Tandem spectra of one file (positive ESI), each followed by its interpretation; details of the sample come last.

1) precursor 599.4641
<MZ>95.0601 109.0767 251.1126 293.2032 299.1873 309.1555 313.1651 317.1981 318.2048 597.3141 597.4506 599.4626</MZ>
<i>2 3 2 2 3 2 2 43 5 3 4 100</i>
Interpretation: Fragments with one fitting formula: 109.0767 C6H9N2+. Candidate ion formulas, none certain: C33H63N2O7+, score 0.27. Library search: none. Observed at 7.6 min.

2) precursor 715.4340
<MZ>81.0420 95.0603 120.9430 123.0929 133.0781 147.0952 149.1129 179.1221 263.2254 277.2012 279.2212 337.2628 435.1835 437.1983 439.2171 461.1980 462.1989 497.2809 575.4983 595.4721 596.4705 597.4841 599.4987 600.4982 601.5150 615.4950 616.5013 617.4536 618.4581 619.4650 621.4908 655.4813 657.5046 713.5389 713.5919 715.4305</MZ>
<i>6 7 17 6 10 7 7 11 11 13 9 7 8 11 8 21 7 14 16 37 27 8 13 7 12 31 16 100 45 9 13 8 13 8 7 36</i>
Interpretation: Ion formula probably C39H65NaO8P+. Observed at 7.6 min.

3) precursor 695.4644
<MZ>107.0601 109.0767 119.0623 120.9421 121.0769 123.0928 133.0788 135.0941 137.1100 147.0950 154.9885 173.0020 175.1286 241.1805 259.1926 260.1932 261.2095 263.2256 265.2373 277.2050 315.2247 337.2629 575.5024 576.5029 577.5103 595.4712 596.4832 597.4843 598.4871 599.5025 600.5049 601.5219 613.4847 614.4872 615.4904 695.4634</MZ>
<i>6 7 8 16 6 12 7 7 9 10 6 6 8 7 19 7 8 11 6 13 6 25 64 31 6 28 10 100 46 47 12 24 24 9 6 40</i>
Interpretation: Likely the lipid PA 34:2 (C37H69O8P, [M+Na]+). A better scan would help confirm this. Estimated probability 0.81. Observed at 7.6 min.
Peak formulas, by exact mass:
695.4634 C37H69NaO8P+ precursor
599.5025 C37H68NaO4+ (loss of HO4P)
597.4843 C37H66NaO4+ (loss of H3PO4)
575.5024 C35H68NaO4+ (loss of C2HO4P)
241.1805 C14H25O3+
154.9885 C6H4O3P+

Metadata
Source: Cantharellus californicus
Mass spectrometer: impact HD
Sample: extract: methanol; setting: wild collected, mushroom festival, rural; material: mushroom fruiting body tissue
Project: Mount Pisgah Mushrooms 2019 Samples
Keywords: Mushrooms, Mount Pisgah
